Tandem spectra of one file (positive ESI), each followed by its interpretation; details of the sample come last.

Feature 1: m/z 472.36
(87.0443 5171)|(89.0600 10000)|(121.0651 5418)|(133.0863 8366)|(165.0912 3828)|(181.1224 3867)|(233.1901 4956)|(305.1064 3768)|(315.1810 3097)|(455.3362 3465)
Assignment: Small ions: 133.0863 C6H13O3+, 121.0651 C8H9O+, 89.0600 C4H9O2+, 87.0443 C4H7O2+. Possible markers: 133.0863 (polyethylene glycol unit), 89.0600 (polyethylene glycol unit). No confident formula. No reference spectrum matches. RT 648 s.

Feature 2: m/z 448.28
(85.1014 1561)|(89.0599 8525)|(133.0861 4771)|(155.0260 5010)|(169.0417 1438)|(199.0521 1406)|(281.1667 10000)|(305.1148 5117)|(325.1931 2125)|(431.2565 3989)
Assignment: Small ions: 133.0861 C6H13O3+, 89.0599 C4H9O2+, 85.1014 C6H13+. Possible markers: 133.0861 (polyethylene glycol unit), 89.0599 (polyethylene glycol unit). No confident formula. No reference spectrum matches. RT 652 s.

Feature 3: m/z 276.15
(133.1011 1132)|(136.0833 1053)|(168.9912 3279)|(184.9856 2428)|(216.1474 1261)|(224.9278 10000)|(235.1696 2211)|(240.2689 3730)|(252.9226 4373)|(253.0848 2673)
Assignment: Small ions: 133.1011 C10H13+. No confident formula. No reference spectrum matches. RT 604 s.

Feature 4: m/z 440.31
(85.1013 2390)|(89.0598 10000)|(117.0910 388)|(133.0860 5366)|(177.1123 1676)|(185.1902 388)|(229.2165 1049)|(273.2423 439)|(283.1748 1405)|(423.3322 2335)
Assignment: Small ions: 133.0860 C6H13O3+, 89.0598 C4H9O2+, 85.1013 C6H13+. Possible markers: 133.0860 (polyethylene glycol unit), 89.0598 (polyethylene glycol unit). No confident formula. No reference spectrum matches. RT 621 s.

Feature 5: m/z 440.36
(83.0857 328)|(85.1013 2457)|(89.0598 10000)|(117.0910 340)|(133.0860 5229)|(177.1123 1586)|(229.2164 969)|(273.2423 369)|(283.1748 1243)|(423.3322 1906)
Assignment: Small ions: 89.0598 C4H9O2+, 85.1013 C6H13+. Possible markers: 89.0598 (polyethylene glycol unit). No confident formula. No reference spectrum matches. RT 621 s.

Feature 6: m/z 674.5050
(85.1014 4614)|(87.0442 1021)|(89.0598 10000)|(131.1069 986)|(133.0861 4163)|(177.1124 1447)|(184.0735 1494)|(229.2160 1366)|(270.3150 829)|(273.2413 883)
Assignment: Small ions: 133.0861 C6H13O3+, 131.1069 C7H15O2+, 89.0598 C4H9O2+, 87.0442 C4H7O2+, 85.1014 C6H13+. Possible markers: 133.0861 (polyethylene glycol unit), 89.0598 (polyethylene glycol unit). No confident formula. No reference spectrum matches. RT 627 s.

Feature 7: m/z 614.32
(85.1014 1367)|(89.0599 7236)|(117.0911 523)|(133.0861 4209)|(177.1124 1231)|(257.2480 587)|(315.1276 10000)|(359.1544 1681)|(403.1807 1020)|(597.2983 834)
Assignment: Small ions: 133.0861 C6H13O3+, 117.0911 C6H13O2+, 89.0599 C4H9O2+, 85.1014 C6H13+. Possible markers: 133.0861 (polyethylene glycol unit), 89.0599 (polyethylene glycol unit). No confident formula. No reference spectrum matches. RT 658 s.

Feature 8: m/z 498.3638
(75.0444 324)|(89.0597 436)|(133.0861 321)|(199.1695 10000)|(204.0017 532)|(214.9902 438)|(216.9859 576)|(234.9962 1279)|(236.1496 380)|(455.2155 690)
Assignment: No confident formula. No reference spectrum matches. RT 605 s.

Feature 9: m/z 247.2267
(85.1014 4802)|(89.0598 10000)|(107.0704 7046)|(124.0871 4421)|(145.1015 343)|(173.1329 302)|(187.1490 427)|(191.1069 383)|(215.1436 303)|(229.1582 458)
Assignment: Small ions: 107.0704 C4H11O3+, 89.0598 C4H9O2+, 85.1014 C6H13+. Possible markers: 89.0598 (polyethylene glycol unit). No confident formula. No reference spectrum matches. RT 624 s.

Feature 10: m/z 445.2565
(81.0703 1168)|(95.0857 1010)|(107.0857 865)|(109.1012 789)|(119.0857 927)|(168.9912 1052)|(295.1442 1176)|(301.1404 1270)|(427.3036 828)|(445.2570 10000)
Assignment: Small ions: 119.0857 C9H11+, 109.1012 C8H13+, 107.0857 C8H11+, 95.0857 C7H11+, 81.0703 C6H9+. No confident formula. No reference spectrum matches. RT 631 s.

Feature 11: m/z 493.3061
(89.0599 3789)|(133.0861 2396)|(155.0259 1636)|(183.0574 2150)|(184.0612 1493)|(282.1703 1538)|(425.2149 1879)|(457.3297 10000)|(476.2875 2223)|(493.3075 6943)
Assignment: Small ions: 133.0861 C6H13O3+, 89.0599 C4H9O2+. Possible markers: 133.0861 (polyethylene glycol unit), 89.0599 (polyethylene glycol unit). No confident formula. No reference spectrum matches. RT 648 s.

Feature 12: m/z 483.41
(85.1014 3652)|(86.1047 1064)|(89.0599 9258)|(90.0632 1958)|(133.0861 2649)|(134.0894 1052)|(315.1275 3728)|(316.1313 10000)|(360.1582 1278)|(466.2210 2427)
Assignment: Small ions: 133.0861 C6H13O3+, 89.0599 C4H9O2+, 85.1014 C6H13+. Possible markers: 133.0861 (polyethylene glycol unit), 89.0599 (polyethylene glycol unit). No confident formula. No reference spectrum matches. RT 658 s.

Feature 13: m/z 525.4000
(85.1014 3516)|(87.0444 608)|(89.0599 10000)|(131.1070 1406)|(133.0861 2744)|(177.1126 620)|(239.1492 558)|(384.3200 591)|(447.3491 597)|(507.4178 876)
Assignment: Small ions: 133.0861 C6H13O3+, 131.1070 C7H15O2+, 89.0599 C4H9O2+, 87.0444 C4H7O2+, 85.1014 C6H13+. Possible markers: 133.0861 (polyethylene glycol unit), 89.0599 (polyethylene glycol unit). No confident formula. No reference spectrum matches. RT 632 s.

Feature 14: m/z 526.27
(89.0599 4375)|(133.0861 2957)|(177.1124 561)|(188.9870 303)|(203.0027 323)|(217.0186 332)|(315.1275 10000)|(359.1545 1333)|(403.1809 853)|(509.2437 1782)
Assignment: Small ions: 133.0861 C6H13O3+, 89.0599 C4H9O2+. Possible markers: 133.0861 (polyethylene glycol unit), 89.0599 (polyethylene glycol unit). No confident formula. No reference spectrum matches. RT 659 s.

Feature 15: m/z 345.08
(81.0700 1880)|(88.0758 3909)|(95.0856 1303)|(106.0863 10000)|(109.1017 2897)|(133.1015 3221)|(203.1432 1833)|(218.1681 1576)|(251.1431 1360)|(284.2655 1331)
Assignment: Small ions: 133.1015 C10H13+, 109.1017 C8H13+, 106.0863 C4H12NO2+, 95.0856 C7H11+, 88.0758 C4H10NO+, 81.0700 C6H9+. No confident formula. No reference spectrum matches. RT 654 s.

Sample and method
Study organism: Pseudonitzschia
Mass spectrometer: Q-Exactive
Setting: coastal seawater site
Material: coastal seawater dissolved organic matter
Extract: unfiltered
Study: Pseudonitzschia Metabolomes
Accession: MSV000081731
